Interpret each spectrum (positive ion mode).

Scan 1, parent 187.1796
- 85.063 (rel. int. 22) = C5H9O+ (loss of C5H14N2)
- 86.095 (rel. int. 267) = C5H12N+ (loss of C5H11NO)
- 103.120 (rel. int. 43)
- 114.087 (rel. int. 19)
- 170.154 (rel. int. 184) = C10H20NO+ (loss of NH3)
- 171.157 (rel. int. 32)
- 187.179 (rel. int. 1000) = C10H23N2O+ precursor
Annotation: C10H23N2O+; most likely C10H22N2O as [M+H]+. No structure assigned. A better scan would help confirm this. Estimated probability 0.93. RT 1.1 min.

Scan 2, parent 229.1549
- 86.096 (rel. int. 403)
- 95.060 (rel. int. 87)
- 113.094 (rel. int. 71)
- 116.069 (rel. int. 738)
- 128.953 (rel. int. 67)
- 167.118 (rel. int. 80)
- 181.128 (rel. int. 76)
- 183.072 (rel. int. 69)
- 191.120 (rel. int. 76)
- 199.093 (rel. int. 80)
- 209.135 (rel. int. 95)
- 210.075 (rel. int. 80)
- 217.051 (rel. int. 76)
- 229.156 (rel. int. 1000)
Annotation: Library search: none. Ranked ion formulas (unconfirmed): C11H21N2O3+ (score 0.56, explains 49%). The first would be C11H20N2O3 as [M+H]+. Assuming C11H21N2O3+: assigned ions: 167.118 C9H15N2O+, 116.069 C5H10NO2+, 95.060 C5H7N2+, 86.096 C5H12N+. RT 1.1 min.

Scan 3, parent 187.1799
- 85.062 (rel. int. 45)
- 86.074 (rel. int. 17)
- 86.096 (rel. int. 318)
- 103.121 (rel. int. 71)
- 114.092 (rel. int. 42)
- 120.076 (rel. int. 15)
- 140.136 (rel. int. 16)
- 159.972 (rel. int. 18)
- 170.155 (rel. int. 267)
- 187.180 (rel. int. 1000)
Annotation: The ion is C10H23N2O+. A better scan would help confirm this. RT 1.1 min.

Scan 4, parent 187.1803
- 85.064 (rel. int. 61) = C5H9O+ (loss of C5H14N2)
- 86.095 (rel. int. 365) = C5H12N+ (loss of C5H11NO)
- 87.099 (rel. int. 24)
- 103.120 (rel. int. 107)
- 108.014 (rel. int. 21)
- 122.017 (rel. int. 27)
- 134.012 (rel. int. 16)
- 158.999 (rel. int. 26)
- 161.075 (rel. int. 17)
- 170.151 (rel. int. 211)
- 171.899 (rel. int. 29)
- 179.112 (rel. int. 17)
- 181.949 (rel. int. 35)
- 187.179 (rel. int. 1000) = C10H23N2O+ precursor
Annotation: C10H23N2O+; most likely C10H22N2O as [M+H]+. No structure assigned. A better scan would help confirm this. Estimated probability 0.93. RT 1.1 min.

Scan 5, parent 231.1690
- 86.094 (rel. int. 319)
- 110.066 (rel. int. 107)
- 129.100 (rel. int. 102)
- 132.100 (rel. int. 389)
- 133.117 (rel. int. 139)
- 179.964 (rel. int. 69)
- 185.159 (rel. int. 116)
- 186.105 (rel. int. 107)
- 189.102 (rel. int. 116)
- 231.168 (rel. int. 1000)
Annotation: C11H23N2O3+; most likely C11H22N2O3 as [M+H]+. No structure assigned. RT 1.1 min.

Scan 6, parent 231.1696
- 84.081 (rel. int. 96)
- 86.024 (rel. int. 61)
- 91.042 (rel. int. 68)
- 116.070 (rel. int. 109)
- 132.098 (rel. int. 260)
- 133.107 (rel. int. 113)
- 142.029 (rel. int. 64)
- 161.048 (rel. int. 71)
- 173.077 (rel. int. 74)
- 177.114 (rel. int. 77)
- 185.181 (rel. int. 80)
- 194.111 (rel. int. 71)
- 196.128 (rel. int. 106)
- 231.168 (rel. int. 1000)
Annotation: The ion is C11H23N2O3+. A better scan would help confirm this. RT 1.2 min.

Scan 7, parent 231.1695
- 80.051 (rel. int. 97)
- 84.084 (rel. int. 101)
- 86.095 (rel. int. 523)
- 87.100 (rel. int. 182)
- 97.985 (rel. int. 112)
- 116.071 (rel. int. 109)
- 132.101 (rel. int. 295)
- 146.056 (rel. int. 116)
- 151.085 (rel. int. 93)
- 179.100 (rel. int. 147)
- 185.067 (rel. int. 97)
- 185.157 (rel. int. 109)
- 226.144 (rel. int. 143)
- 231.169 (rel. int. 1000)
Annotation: C11H23N2O3+; most likely C11H22N2O3 as [M+H]+. No structure assigned. RT 1.2 min.

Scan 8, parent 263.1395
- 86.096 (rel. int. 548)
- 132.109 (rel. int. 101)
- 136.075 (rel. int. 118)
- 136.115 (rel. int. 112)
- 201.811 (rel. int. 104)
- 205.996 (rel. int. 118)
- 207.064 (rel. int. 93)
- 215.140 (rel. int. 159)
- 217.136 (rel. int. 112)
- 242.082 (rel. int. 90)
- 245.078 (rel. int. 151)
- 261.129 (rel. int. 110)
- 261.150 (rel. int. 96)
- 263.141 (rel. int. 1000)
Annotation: Ion formula probably C11H23N2O3S+. A better scan would help confirm this. RT 1.2 min.

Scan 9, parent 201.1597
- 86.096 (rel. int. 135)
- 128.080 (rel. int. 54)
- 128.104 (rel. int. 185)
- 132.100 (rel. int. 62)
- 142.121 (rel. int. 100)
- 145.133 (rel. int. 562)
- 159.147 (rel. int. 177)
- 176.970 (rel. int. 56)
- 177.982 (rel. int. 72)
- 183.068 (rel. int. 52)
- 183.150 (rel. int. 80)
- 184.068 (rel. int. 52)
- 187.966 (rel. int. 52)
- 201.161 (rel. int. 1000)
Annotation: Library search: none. Formula: undetermined. Small ions: 86.096 C5H12N+. Possible markers: 86.096 (leucine or isoleucine immonium). RT 1.4 min.

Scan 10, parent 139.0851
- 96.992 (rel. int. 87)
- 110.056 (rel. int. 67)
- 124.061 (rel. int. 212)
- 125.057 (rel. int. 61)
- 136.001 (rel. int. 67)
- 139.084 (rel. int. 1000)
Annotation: Ion formula probably C7H11N2O+. A better scan would help confirm this. RT 1.4 min.

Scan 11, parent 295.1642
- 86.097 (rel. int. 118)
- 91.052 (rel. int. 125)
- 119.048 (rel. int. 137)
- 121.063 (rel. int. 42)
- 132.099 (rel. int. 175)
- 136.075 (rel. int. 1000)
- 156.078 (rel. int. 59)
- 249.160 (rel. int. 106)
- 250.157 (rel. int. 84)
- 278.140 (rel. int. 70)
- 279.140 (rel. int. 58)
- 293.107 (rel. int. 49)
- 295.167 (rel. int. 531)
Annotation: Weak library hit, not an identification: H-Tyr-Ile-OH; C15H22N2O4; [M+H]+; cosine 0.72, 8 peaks. Ranked ion formulas (unconfirmed): C15H23N2O4+ (score 0.89, explains 55%). The first would be C15H22N2O4 as [M+H]+. Assuming C15H23N2O4+: main product ions: 136.075 C8H10NO+, 121.063 C8H9O+, 119.048 C8H7O+, 91.052 C7H7+, 86.097 C5H12N+. RT 1.4 min.

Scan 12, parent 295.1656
- 86.094 (rel. int. 80)
- 119.048 (rel. int. 152) = C8H7O+ (loss of C7H16N2O3)
- 121.059 (rel. int. 49) = C3H9N2O3+ (loss of C12H14O)
- 129.105 (rel. int. 42)
- 132.101 (rel. int. 68) = C6H14NO2+ (loss of C9H9NO2)
- 136.074 (rel. int. 1000) = C8H10NO+ (loss of C7H13NO3)
- 137.077 (rel. int. 197)
- 249.160 (rel. int. 204) = C14H21N2O2+ (loss of CH2O2)
- 250.142 (rel. int. 55) = C14H20NO3+ (loss of CH3NO)
- 278.137 (rel. int. 65) = C15H20NO4+ (loss of NH3)
- 295.165 (rel. int. 974) = C15H23N2O4+ precursor
Annotation: [M+H]+ of C15H22N2O4; probably H-Tyr-Leu-OH, CC(C)CC(NC(=O)C(N)Cc1ccc(O)cc1)C(=O)O or a near isomer. Class: Carboxylic acids and derivatives. Estimated probability 0.78. RT 1.4 min.

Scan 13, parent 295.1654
- 86.092 (rel. int. 60)
- 91.055 (rel. int. 53)
- 132.101 (rel. int. 103) = C6H14NO2+ (loss of C9H9NO2)
- 136.074 (rel. int. 1000) = C8H10NO+ (loss of C7H13NO3)
- 137.074 (rel. int. 82)
- 206.079 (rel. int. 42) = C11H12NO3+ (loss of C4H11NO)
- 249.153 (rel. int. 77)
- 293.150 (rel. int. 41)
- 295.163 (rel. int. 249) = C15H23N2O4+ precursor
Annotation: Tentatively H-Tyr-Leu-OH, CC(C)CC(NC(=O)C(N)Cc1ccc(O)cc1)C(=O)O or a related isomer (C15H22N2O4, [M+H]+). Class: Carboxylic acids and derivatives. Estimated probability 0.58. RT 1.5 min.
Candidates for C15H22N2O4 [M+H]+, with the chance of each: H-Tyr-Ile-OH, CCC(C)C(NC(=O)C(N)Cc1ccc(O)cc1)C(=O)O 0.14; H-Tyr-Leu-OH, CC(C)CC(NC(=O)C(N)Cc1ccc(O)cc1)C(=O)O 0.11; CCCCC(NC(=O)C(N)Cc1ccc(O)cc1)C(=O)O 0.04; none of these 0.71

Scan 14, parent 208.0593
- 144.040 (rel. int. 53)
- 162.054 (rel. int. 1000) = C9H8NO2+ (loss of CH2O2)
- 163.056 (rel. int. 171)
- 164.062 (rel. int. 59)
- 190.049 (rel. int. 248) = C10H8NO3+ (loss of H2O)
- 201.120 (rel. int. 41)
- 208.059 (rel. int. 391) = C10H10NO4+ precursor
Annotation: C10H10NO4+; most likely C10H9NO4 as [M+H]+. No structure assigned. A better scan would help confirm this. Estimated probability 0.92. RT 1.5 min.
Candidates for C10H9NO4 [M+H]+, with the chance of each: 2-(6-hydroxy-2-oxo-1,3-dihydroindol-3-yl)acetic acid, O=C(O)CC1C(=O)Nc2cc(O)ccc21 0.15; 2-(5-hydroxy-2-oxo-1,3-dihydroindol-3-yl)acetic acid, O=C(O)CC1C(=O)Nc2ccc(O)cc21 (in silico) 0.06; none of these 0.79

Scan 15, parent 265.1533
- 84.080 (rel. int. 85) = C5H10N+ (loss of C9H11NO3)
- 93.070 (rel. int. 79) = C7H9+ (loss of C7H12N2O3)
- 103.052 (rel. int. 89)
- 104.052 (rel. int. 98)
- 119.072 (rel. int. 89)
- 120.079 (rel. int. 1000) = C8H10N+ (loss of C6H11NO3)
- 132.101 (rel. int. 95) = C6H14NO2+ (loss of C8H7NO)
- 147.067 (rel. int. 142)
- 155.124 (rel. int. 98)
- 165.136 (rel. int. 79)
- 203.135 (rel. int. 95)
- 215.133 (rel. int. 79)
- 219.974 (rel. int. 89)
- 227.019 (rel. int. 79)
Annotation: Ion formula probably C14H21N2O3+. Estimated probability 0.55. RT 1.5 min.

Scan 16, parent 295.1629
- 86.094 (rel. int. 95)
- 91.033 (rel. int. 91)
- 91.056 (rel. int. 128)
- 119.047 (rel. int. 136) = C8H7O+ (loss of C7H16N2O3)
- 120.057 (rel. int. 87)
- 136.073 (rel. int. 1000) = C8H10NO+ (loss of C7H13NO3)
- 137.077 (rel. int. 99)
- 138.039 (rel. int. 87)
- 187.085 (rel. int. 99)
- 192.123 (rel. int. 91) = C8H18NO4+ (loss of C7H5N)
- 230.049 (rel. int. 95)
- 249.166 (rel. int. 87)
- 293.121 (rel. int. 116)
- 295.166 (rel. int. 269) = C15H23N2O4+ precursor
Annotation: C15H23N2O4+; most likely C15H22N2O4 as [M+H]+. No structure assigned. Class: Carboxylic acids and derivatives. Estimated probability 0.87. RT 1.5 min.

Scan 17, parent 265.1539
- 96.041 (rel. int. 61)
- 103.052 (rel. int. 126)
- 105.050 (rel. int. 51)
- 120.080 (rel. int. 1000) = C8H10N+ (loss of C6H11NO3)
- 121.073 (rel. int. 46)
- 132.101 (rel. int. 54) = C6H14NO2+ (loss of C8H7NO)
- 133.098 (rel. int. 51)
- 208.036 (rel. int. 44)
- 216.087 (rel. int. 49)
- 219.155 (rel. int. 112)
- 239.062 (rel. int. 83)
- 251.100 (rel. int. 51)
- 252.140 (rel. int. 41)
Annotation: Ion formula probably C14H21N2O3+. Estimated probability 0.76. RT 1.5 min.

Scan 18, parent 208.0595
- 134.058 (rel. int. 59) = C8H8NO+ (loss of C2H2O3)
- 144.044 (rel. int. 54) = C9H6NO+ (loss of CH2O2 + H2O)
- 162.055 (rel. int. 1000) = C9H8NO2+ (loss of CH2O2)
- 163.058 (rel. int. 61)
- 190.046 (rel. int. 217)
- 208.061 (rel. int. 112) = C10H10NO4+ precursor
Annotation: C10H10NO4+; most likely C10H9NO4 as [M+H]+. No structure assigned. A better scan would help confirm this. Estimated probability 0.92. RT 1.5 min.

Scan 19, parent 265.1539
- 103.053 (rel. int. 49) = C8H7+ (loss of C6H14N2O3)
- 120.079 (rel. int. 1000) = C8H10N+ (loss of C6H11NO3)
- 121.083 (rel. int. 123)
- 219.150 (rel. int. 54)
- 252.133 (rel. int. 46)
- 263.138 (rel. int. 46)
- 265.152 (rel. int. 441) = C14H21N2O3+ precursor
Annotation: C14H21N2O3+; most likely C14H20N2O3 as [M+H]+. No structure assigned. A better scan would help confirm this. Estimated probability 0.91. RT 1.6 min.

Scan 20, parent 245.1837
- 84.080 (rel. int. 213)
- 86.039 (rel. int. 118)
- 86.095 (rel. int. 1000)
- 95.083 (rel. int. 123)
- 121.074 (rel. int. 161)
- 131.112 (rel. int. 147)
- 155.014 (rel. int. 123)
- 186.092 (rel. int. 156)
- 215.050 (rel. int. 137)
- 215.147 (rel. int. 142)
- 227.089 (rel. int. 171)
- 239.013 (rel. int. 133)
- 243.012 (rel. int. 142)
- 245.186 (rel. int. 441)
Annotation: The ion is C12H25N2O3+. A better scan would help confirm this. RT 1.6 min.

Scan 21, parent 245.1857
- 86.094 (rel. int. 1000) = C5H12N+ (loss of C7H13NO3)
- 128.041 (rel. int. 50)
- 134.068 (rel. int. 50)
- 169.098 (rel. int. 52)
- 183.108 (rel. int. 55)
- 184.067 (rel. int. 55)
- 194.059 (rel. int. 46)
- 200.983 (rel. int. 48)
- 201.185 (rel. int. 64)
- 203.047 (rel. int. 46)
- 204.018 (rel. int. 46)
- 226.193 (rel. int. 69)
- 229.116 (rel. int. 52)
- 245.184 (rel. int. 589) = C12H25N2O3+ precursor
Annotation: C12H25N2O3+; most likely C12H24N2O3 as [M+H]+. No structure assigned. Class: Carboxylic acids and derivatives. A better scan would help confirm this. Estimated probability 0.88. RT 1.7 min.
Candidates for C12H24N2O3 [M+H]+, with the chance of each: Leucylleucine, CC(C)CC(N)C(=O)NC(CC(C)C)C(=O)O 0.13; H-Leu-Ile-OH, CCC(C)C(NC(=O)C(N)CC(C)C)C(=O)O 0.08; H-Ile-Leu-OH, CCC(C)C(N)C(=O)NC(CC(C)C)C(=O)O 0.03; none of these 0.76

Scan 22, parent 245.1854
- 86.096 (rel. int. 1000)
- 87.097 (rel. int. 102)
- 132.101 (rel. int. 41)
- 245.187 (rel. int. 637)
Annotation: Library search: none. Ranked ion formulas (unconfirmed): C12H25N2O3+ (score 0.19, explains 36%). Small ions: 86.096 C5H12N+. Possible markers: 86.096 (leucine or isoleucine immonium). RT 1.7 min.

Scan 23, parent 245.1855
- 86.096 (rel. int. 1000) = C5H12N+ (loss of C7H13NO3)
- 87.099 (rel. int. 47)
- 132.101 (rel. int. 111) = C6H14NO2+ (loss of C6H11NO)
- 199.180 (rel. int. 72) = C11H23N2O+ (loss of CH2O2)
- 245.188 (rel. int. 289)
Annotation: [M+H]+ of C12H24N2O3; probably H-Ile-Leu-OH, CCC(C)C(N)C(=O)NC(CC(C)C)C(=O)O or a near isomer. Class: Carboxylic acids and derivatives. Estimated probability 0.79. RT 1.7 min.
Candidates for C12H24N2O3 [M+H]+, with the chance of each: Leucylleucine, CC(C)CC(N)C(=O)NC(CC(C)C)C(=O)O 0.30; H-Leu-Ile-OH, CCC(C)C(NC(=O)C(N)CC(C)C)C(=O)O 0.08; H-Ile-Leu-OH, CCC(C)C(N)C(=O)NC(CC(C)C)C(=O)O 0.06; Isoleucylisoleucine, CCC(C)C(N)C(=O)NC(C(=O)O)C(C)CC 0.04; none of these 0.52

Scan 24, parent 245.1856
- 86.095 (rel. int. 1000) = C5H12N+ (loss of C7H13NO3)
- 87.097 (rel. int. 55)
- 132.102 (rel. int. 169) = C6H14NO2+ (loss of C6H11NO)
- 199.180 (rel. int. 44) = C11H23N2O+ (loss of CH2O2)
- 245.188 (rel. int. 114)
Annotation: Tentatively H-Leu-Ile-OH, CCC(C)C(NC(=O)C(N)CC(C)C)C(=O)O or a related isomer (C12H24N2O3, [M+H]+). Class: Carboxylic acids and derivatives. Estimated probability 0.51. RT 1.7 min.
Candidates for C12H24N2O3 [M+H]+, with the chance of each: Isoleucylisoleucine, CCC(C)C(N)C(=O)NC(C(=O)O)C(C)CC 0.06; Leucylleucine, CC(C)CC(N)C(=O)NC(CC(C)C)C(=O)O 0.05; H-Leu-Ile-OH, CCC(C)C(NC(=O)C(N)CC(C)C)C(=O)O 0.05; H-Ile-Leu-OH, CCC(C)C(N)C(=O)NC(CC(C)C)C(=O)O 0.04; none of these 0.80

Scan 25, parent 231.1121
- 84.081 (rel. int. 86) = C5H10N+ (loss of C8H5NO2)
- 86.094 (rel. int. 135)
- 145.075 (rel. int. 92) = C9H9N2+ (loss of C4H6O2)
- 157.978 (rel. int. 101)
- 158.095 (rel. int. 1000) = C11H12N+ (loss of C2H3NO2)
- 168.077 (rel. int. 210)
- 184.124 (rel. int. 86)
- 188.072 (rel. int. 409)
- 200.134 (rel. int. 84)
- 214.086 (rel. int. 715) = C13H12NO2+ (loss of NH3)
- 215.091 (rel. int. 92)
- 220.037 (rel. int. 86)
- 223.054 (rel. int. 104)
- 231.110 (rel. int. 470) = C13H15N2O2+ precursor
Annotation: C13H15N2O2+; most likely C13H14N2O2 as [M+H]+. No structure assigned. Estimated probability 0.77. RT 1.8 min.
Candidates for C13H14N2O2 [M+H]+, with the chance of each: Tetrahydroharman-3-carboxylic acid, CC1NC(C(=O)O)Cc2c1[nH]c1ccccc21 0.10; none of these 0.90

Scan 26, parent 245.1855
- 86.095 (rel. int. 1000) = C5H12N+ (loss of C7H13NO3)
- 132.099 (rel. int. 109)
- 159.096 (rel. int. 65)
- 170.112 (rel. int. 62)
- 203.083 (rel. int. 67)
- 220.992 (rel. int. 55)
- 226.103 (rel. int. 50)
- 234.073 (rel. int. 70)
- 245.185 (rel. int. 239) = C12H25N2O3+ precursor
Annotation: C12H25N2O3+; most likely C12H24N2O3 as [M+H]+. No structure assigned. Class: Carboxylic acids and derivatives. Estimated probability 0.82. RT 1.8 min.
Candidates for C12H24N2O3 [M+H]+, with the chance of each: Leucylleucine, CC(C)CC(N)C(=O)NC(CC(C)C)C(=O)O 0.47; H-Leu-Ile-OH, CCC(C)C(NC(=O)C(N)CC(C)C)C(=O)O 0.04; none of these 0.49

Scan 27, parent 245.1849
- 83.020 (rel. int. 70)
- 85.974 (rel. int. 143)
- 86.095 (rel. int. 1000) = C5H12N+ (loss of C7H13NO3)
- 108.086 (rel. int. 91)
- 120.083 (rel. int. 88)
- 130.083 (rel. int. 67)
- 164.991 (rel. int. 79)
- 173.985 (rel. int. 67)
- 177.114 (rel. int. 125)
- 195.101 (rel. int. 82)
- 206.918 (rel. int. 73)
- 218.054 (rel. int. 67)
- 241.118 (rel. int. 94)
- 245.183 (rel. int. 134) = C12H25N2O3+ precursor
Annotation: C12H25N2O3+; most likely C12H24N2O3 as [M+H]+. No structure assigned. Class: Carboxylic acids and derivatives. Estimated probability 0.90. RT 1.8 min.
Candidates for C12H24N2O3 [M+H]+, with the chance of each: Leucylleucine, CC(C)CC(N)C(=O)NC(CC(C)C)C(=O)O 0.13; H-Leu-Ile-OH, CCC(C)C(NC(=O)C(N)CC(C)C)C(=O)O 0.04; none of these 0.83

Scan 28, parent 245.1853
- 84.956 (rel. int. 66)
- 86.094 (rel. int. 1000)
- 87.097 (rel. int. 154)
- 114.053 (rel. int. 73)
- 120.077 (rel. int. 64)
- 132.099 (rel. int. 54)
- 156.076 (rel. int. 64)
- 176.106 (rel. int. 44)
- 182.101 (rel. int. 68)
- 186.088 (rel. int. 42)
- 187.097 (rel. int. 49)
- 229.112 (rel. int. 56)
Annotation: The ion is C12H25N2O3+. A better scan would help confirm this. Much of the strong signal is not assigned to this ion. RT 1.8 min.

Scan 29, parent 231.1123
- 130.065 (rel. int. 182) = C9H8N+ indolylmethyl (quinolinium)
- 143.070 (rel. int. 269)
- 146.061 (rel. int. 48)
- 154.062 (rel. int. 82)
- 156.082 (rel. int. 54)
- 158.096 (rel. int. 1000) = C11H12N+ (loss of C2H3NO2)
- 159.096 (rel. int. 111)
- 167.070 (rel. int. 54)
- 168.079 (rel. int. 220) = C12H10N+ (loss of CH5NO2)
- 188.070 (rel. int. 141) = C11H10NO2+ (loss of C2H5N)
- 189.075 (rel. int. 73)
- 214.087 (rel. int. 269)
- 215.087 (rel. int. 56)
- 231.112 (rel. int. 286) = C13H15N2O2+ precursor
Annotation: Likely Tetrahydroharman-3-carboxylic acid, CC1NC(C(=O)O)Cc2c1[nH]c1ccccc21 (C13H14N2O2, [M+H]+). Class: Harmala alkaloids. A better scan would help confirm this. Estimated probability 0.77. RT 1.8 min.
Candidates for C13H14N2O2 [M+H]+, with the chance of each: Tetrahydroharman-3-carboxylic acid, CC1NC(C(=O)O)Cc2c1[nH]c1ccccc21 0.77; none of these 0.23

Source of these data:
Organism or sample type: Homo sapiens
MS platform: maXis
Study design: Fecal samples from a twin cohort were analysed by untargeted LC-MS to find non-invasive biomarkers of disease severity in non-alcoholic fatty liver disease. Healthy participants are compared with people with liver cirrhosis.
Material: feces
Extract: methanol-water (1:1)
Clinical group: healthy
Method: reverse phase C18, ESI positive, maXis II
Study: twin study
